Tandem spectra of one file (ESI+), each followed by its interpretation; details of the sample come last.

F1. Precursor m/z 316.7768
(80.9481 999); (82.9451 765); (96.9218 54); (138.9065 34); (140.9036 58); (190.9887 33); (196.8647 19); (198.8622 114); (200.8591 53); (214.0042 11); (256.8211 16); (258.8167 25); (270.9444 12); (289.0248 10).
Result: Reads as inorganic or metal-containing ion. It comes off at 0.9 min.

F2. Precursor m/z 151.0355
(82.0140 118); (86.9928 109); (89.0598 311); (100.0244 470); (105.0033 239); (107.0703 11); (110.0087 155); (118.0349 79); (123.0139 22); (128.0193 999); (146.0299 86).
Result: Reads as magnesium adduct ion (MgC5H7N2O2+). A better scan would help confirm this. It comes off at 1.1 min.

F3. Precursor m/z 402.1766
(201.0912 185) C13H13O2+; (213.0914 155) C14H13O2+; (215.1078 155) C14H15O2+; (229.0862 213); (231.1020 238); (233.0810 183); (241.0848 130); (243.1018 204) C15H15O3+; (247.0965 173); (257.0815 141) C15H13O4+; (257.1173 153) C16H17O3+; (259.0963 211) C15H15O4+; (261.0777 173); (261.1130 232) C15H17O4+; (267.1011 164) C17H15O3+; (275.0916 413) C15H15O5+; (277.1077 153) C15H17O5+; (285.0778 138); (285.1123 278) C17H17O4+; (289.1067 132) C16H17O5+; (293.1035 219); (303.0859 393) C16H15O6+ (C2H13NO3 lost); (303.1228 391) C17H19O5+ (CH9NO4 lost); (305.1037 177); (313.1069 145) C18H17O5+ (H11NO4 lost); (321.0971 755) C16H17O7+ (C2H11NO2 lost); (321.1339 318) C17H21O6+ (CH7NO3 lost); (331.0809 340); (331.1183 415) C18H19O6+ (H9NO3 lost); (339.1083 442) C16H19O8+ (C2H9NO lost); (349.0924 791); (349.1289 432) C18H21O7+ (2 H2O + NH3 lost); (367.0999 999); (367.1474 462); (385.1090 492); (385.1555 134).
Result: Likely formula C18H24O9 ([M+NH4]+, ion C18H28NO9+). It comes off at 2.9 min.

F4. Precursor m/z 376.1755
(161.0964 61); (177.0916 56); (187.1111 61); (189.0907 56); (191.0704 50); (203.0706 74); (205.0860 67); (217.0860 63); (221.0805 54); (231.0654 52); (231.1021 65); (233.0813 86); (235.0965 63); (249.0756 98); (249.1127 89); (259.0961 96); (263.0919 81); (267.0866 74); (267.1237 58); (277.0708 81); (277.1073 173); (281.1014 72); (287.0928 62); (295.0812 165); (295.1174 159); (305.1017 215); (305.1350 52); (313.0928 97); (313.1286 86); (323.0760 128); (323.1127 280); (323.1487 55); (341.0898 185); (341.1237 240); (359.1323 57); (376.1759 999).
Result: Not annotated. It comes off at 3.0 min.

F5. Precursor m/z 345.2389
(86.0965 209) C5H12N+; (87.0442 125) C4H7O2+; (88.0474 72); (105.0699 52) C8H9+; (109.0648 62) C7H9O+; (111.0440 81) C6H7O2+; (114.0915 999) C6H12NO+; (123.0812 55) C8H11O+; (128.0706 62) C6H10NO2+; (145.1012 55) C11H13+; (168.1388 81) C10H18NO+; (173.0970 52) C12H13O+; (175.1123 64) C12H15O+; (189.0916 48) C12H13O2+; (191.0696 55); (195.1491 59) C11H19N2O+; (196.1336 269) C11H18NO2+; (203.1066 58); (214.1441 465) C11H20NO3+; (228.1598 75) C12H22NO3+; (242.1394 126) C12H20NO4+; (245.0936 54); (245.1849 76); (246.1207 62); (264.0944 52); (264.1306 78); (291.1217 51); (292.1257 97); (299.1335 60); (310.0988 110); (310.1362 148); (327.1332 313); (327.2272 156) C17H31N2O4+ (H2O lost); (328.1085 68); (328.1459 78); (345.2423 367) C17H33N2O5+ precursor.
Result: Likely formula C17H32N2O5 ([M+H]+, ion C17H33N2O5+). It comes off at 4.1 min.

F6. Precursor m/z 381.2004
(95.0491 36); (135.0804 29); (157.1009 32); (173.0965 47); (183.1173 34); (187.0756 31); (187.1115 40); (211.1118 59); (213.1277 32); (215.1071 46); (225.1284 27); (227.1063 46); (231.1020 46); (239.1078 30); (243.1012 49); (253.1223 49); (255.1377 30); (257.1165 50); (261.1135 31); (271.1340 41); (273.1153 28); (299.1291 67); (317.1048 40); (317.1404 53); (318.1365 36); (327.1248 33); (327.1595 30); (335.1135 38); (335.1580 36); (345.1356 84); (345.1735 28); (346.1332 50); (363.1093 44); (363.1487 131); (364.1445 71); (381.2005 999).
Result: Ion formula C17H30N2NaO6+; adduct and structure open. This ion alone may not settle the call. It comes off at 4.1 min.

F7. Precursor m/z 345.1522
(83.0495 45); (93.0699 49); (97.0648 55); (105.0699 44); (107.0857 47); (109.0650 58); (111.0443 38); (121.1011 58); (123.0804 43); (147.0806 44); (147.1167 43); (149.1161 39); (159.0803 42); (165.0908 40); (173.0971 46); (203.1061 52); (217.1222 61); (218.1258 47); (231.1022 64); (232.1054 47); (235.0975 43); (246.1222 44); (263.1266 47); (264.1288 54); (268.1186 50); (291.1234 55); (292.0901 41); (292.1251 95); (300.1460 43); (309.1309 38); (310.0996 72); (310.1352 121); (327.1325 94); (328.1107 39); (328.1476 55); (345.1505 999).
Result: Tentative composition C14H26NaO8+. This ion alone may not settle the call. It comes off at 4.3 min.

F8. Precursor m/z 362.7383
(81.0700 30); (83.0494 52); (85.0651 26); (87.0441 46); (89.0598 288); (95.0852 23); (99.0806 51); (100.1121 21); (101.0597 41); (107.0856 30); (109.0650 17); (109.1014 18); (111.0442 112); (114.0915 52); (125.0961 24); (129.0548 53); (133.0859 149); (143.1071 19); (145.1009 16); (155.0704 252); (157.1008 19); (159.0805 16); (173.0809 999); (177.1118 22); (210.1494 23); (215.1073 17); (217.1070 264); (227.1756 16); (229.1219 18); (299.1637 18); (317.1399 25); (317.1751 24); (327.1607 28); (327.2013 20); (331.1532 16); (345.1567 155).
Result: Fragments with one fitting formula: 155.0704 C8H11O3+, 133.0859 C6H13O3+, 129.0548 C6H9O3+, 114.0915 C6H12NO+, 111.0442 C6H7O2+, 99.0806 C6H11O+, 89.0598 C4H9O2+, 83.0494 C5H7O+. Possible markers: 89.0598 (polyethylene glycol unit). It comes off at 5.8 min.

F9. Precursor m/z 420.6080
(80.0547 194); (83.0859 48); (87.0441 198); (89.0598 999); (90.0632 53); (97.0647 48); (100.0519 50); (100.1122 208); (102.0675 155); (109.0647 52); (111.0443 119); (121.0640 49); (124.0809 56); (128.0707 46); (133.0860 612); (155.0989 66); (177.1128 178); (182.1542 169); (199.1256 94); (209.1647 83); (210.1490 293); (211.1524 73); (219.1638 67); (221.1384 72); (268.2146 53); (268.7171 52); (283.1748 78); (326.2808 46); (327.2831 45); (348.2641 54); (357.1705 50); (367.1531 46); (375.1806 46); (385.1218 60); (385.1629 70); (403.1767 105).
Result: Fragments with one fitting formula: 133.0860 C6H13O3+, 111.0443 C6H7O2+, 109.0647 C7H9O+, 100.1122 C6H14N+, 89.0598 C4H9O2+, 87.0441 C4H7O2+. Possible markers: 133.0860 (polyethylene glycol unit), 89.0598 (polyethylene glycol unit). It comes off at 5.9 min.

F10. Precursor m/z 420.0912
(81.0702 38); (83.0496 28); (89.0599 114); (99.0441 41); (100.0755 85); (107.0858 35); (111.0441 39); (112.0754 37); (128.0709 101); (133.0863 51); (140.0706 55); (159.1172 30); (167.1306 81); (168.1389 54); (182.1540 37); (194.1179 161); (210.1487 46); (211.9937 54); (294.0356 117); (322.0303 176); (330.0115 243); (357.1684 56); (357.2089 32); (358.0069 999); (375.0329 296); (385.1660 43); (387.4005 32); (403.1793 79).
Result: Mass differences fit C2H7N to 375.0329. Fragments with one fitting formula: 168.1389 C10H18NO+, 140.0706 C7H10NO2+, 133.0863 C6H13O3+, 128.0709 C6H10NO2+, 100.0755 C5H10NO+, 89.0599 C4H9O2+. It comes off at 6.1 min.

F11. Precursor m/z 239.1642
(81.0700 144) C6H9+; (85.0651 202) C5H9O+; (93.0699 177) C7H9+; (95.0492 136) C6H7O+; (95.0855 160) C7H11+; (97.0651 211) C6H9O+; (99.0442 139) C5H7O2+; (100.0756 191); (105.0336 623) C7H5O+; (105.0702 223) C8H9+; (107.0856 328) C8H11+; (109.0650 160) C7H9O+; (109.1013 429) C8H13+; (111.0804 294) C7H11O+; (119.0858 283) C9H11+; (121.1011 451) C9H13+; (123.0806 566) C8H11O+; (133.1014 216) C10H13+; (135.0803 146) C9H11O+; (145.1008 145) C11H13+ (C3H10O3 lost); (147.0805 150); (147.1170 225) C11H15+ (C3H8O3 lost); (149.0960 337) C10H13O+ (C4H10O2 lost); (159.1165 139) C12H15+ (C2H8O3 lost); (161.0960 155) C11H13O+ (C3H10O2 lost); (161.1329 400) C12H17+ (C2H6O3 lost); (163.0755 520); (163.1119 294) C11H15O+ (C3H8O2 lost); (165.0910 173) C10H13O2+ (C4H10O lost); (167.1067 457) C10H15O2+ (C4H8O lost); (175.1479 196) C13H19+ (CH2O2 + H2O lost); (179.1073 216) C11H15O2+ (C3H8O lost); (179.1433 189) C12H19O+ (C2H4O2 lost); (203.1434 521) C14H19O+ (2 H2O lost); (221.1538 999) C14H21O2+ (H2O lost); (239.1636 717) C14H23O3+ precursor.
Result: Likely formula C14H22O3 ([M+H]+, ion C14H23O3+). It comes off at 6.9 min.

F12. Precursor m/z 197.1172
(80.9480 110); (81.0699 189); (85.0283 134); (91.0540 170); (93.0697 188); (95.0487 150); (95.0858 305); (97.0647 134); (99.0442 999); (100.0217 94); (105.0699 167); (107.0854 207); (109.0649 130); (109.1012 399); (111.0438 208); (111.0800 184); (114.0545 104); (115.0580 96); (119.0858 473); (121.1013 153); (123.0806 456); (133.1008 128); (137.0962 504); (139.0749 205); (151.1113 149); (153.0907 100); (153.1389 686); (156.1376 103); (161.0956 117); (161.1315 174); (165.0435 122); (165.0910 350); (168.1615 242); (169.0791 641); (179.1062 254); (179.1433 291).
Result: Mass differences fit H2O to 179.1062, CH4O to 165.0910, CH2O2 to 151.1113, C2H4O2 to 137.0962. Fragments with one fitting formula: 137.0962 C9H13O+, 133.1008 C10H13+, 123.0806 C8H11O+, 121.1013 C9H13+, 119.0858 C9H11+, 111.0438 C6H7O2+, 109.1012 C8H13+, 109.0649 C7H9O+, 107.0854 C8H11+, 105.0699 C8H9+, 99.0442 C5H7O2+, 97.0647 C6H9O+, 95.0858 C7H11+, 95.0487 C6H7O+, 93.0697 C7H9+, 91.0540 C7H7+, 85.0283 C4H5O2+, 81.0699 C6H9+. Possible markers: 91.0540 (benzyl or tropylium). It comes off at 7.1 min.

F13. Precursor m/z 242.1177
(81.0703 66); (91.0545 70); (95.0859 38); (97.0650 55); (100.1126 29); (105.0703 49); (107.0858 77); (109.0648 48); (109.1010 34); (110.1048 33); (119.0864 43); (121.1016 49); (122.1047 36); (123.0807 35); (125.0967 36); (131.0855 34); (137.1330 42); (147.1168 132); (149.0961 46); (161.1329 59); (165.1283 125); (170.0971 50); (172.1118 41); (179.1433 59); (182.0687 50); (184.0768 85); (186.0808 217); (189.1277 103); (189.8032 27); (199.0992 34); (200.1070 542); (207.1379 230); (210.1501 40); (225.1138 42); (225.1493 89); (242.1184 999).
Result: Ion formula C15H16NO2+; adduct and structure open. It comes off at 7.4 min.

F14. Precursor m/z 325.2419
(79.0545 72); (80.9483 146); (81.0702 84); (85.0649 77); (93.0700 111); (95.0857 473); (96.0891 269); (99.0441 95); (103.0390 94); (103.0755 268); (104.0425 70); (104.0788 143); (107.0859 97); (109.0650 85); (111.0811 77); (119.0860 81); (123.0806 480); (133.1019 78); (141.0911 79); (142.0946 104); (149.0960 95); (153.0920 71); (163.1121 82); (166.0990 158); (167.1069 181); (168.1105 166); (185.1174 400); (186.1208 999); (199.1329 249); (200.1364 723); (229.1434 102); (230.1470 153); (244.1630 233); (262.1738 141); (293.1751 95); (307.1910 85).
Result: Tentative composition C15H34NO6+. What was isolated is the M+1 isotope of that ion. It comes off at 8.5 min.

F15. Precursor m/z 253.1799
(81.0700 177) C6H9+; (85.0649 158) C5H9O+; (91.0543 173) C7H7+; (93.0700 202) C7H9+; (95.0855 186) C7H11+; (105.0338 257) C7H5O+; (105.0701 218) C8H9+; (107.0857 546) C8H11+; (109.0648 174) C7H9O+; (109.1014 219) C8H13+; (119.0492 450) C8H7O+; (119.0855 210) C9H11+; (121.1013 502) C9H13+; (123.0806 326) C8H11O+; (133.1012 259) C10H13+; (135.1166 202) C10H15+; (137.1327 180) C10H17+; (147.1169 165) C11H15+; (149.0962 999) C10H13O+; (159.1166 202) C12H15+ (C3H10O3 lost); (161.1325 634) C12H17+ (C3H8O3 lost); (163.0756 169); (175.1482 160) C13H19+ (C2H6O3 lost); (177.0912 432); (177.1277 196) C12H17O+ (C3H8O2 lost); (179.0856 766); (179.1432 951) C12H19O+ (C3H6O2 lost); (181.1224 912) C11H17O2+ (C4H8O lost); (203.1433 365) C14H19O+ (CH6O2 lost); (209.0961 178); (217.1591 170) C15H21O+ (2 H2O lost); (221.0601 739); (221.1536 784) C14H21O2+ (CH4O lost); (225.0907 370); (235.1696 433) C15H23O2+ (H2O lost); (253.1812 349) C15H25O3+ precursor.
Result: Likely formula C15H24O3 ([M+H]+, ion C15H25O3+). It comes off at 8.5 min.

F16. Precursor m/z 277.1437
(80.9482 95); (81.0702 114) C6H9+; (85.0650 121) C5H9O+; (93.0700 129) C7H9+; (95.0856 176) C7H11+; (105.0701 199) C8H9+; (107.0490 112) C7H7O+; (107.0858 131) C8H11+; (109.1014 134) C8H13+; (119.0861 140) C9H11+; (121.1013 155) C9H13+; (123.0806 174) C8H11O+; (131.0857 179) C10H11+; (133.0649 109) C9H9O+; (133.1015 110) C10H13+; (145.0650 195) C10H9O+; (145.1012 147) C11H13+; (147.1169 225) C11H15+; (149.0237 999) C8H5O3+; (149.0963 318) C10H13O+; (151.0752 197) C9H11O2+; (157.0498 140) C7H9O4+; (159.1171 154) C12H15+; (161.0969 130) C11H13O+; (171.1169 110) C13H15+; (171.1385 211); (175.0756 161) C11H11O2+; (179.1072 130) C11H15O2+ (C5H6O2 lost); (199.1114 123) C14H15O+ (C2H6O3 lost); (203.0701 109) C12H11O3+ (C4H10O lost); (203.1072 117) C13H15O2+ (C3H6O2 lost); (223.1474 107); (231.1736 109); (241.1591 201); (259.1700 409); (277.1437 155) C16H21O4+ precursor.
Result: Tentative composition C16H21O4+. It comes off at 9.4 min.

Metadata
Source given for the study: environmental samples
Acquired on: Q Exactive
Sample: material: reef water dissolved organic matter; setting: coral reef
Title: Moorea2021 Diel PearlJam Recharge
Tags: Coral reefs, DOM
MassIVE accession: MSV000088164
